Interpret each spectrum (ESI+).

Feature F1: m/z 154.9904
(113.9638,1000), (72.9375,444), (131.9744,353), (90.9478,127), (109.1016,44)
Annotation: Reads as inorganic or metal-containing ion. Eluted at 2.3 min.

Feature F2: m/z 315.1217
(149.0600,1000) [C9H9O2+], (105.0337,142) [C7H5O+ benzoyl], (150.0635,103), (123.1171,73)
Annotation: Likely Diethylene glycol dibenzoate, O=C(OCCOCCOC(=O)c1ccccc1)c1ccccc1 (C18H18O5, [M+H]+). Eluted at 2.2 min.
Chance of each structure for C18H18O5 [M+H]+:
- Diethylene glycol dibenzoate, O=C(OCCOCCOC(=O)c1ccccc1)c1ccccc1 (83%)
- not listed (17%)

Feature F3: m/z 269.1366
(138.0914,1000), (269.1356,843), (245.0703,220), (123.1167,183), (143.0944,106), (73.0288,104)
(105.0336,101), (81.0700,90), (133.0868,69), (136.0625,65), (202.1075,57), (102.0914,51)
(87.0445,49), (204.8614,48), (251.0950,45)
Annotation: Small ions: 133.0868 C6H13O3+, 123.1167 C9H15+, 81.0700 C6H9+, 73.0288 C3H5O2+. Eluted at 2.3 min.

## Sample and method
Acquired on: Q Exactive
Study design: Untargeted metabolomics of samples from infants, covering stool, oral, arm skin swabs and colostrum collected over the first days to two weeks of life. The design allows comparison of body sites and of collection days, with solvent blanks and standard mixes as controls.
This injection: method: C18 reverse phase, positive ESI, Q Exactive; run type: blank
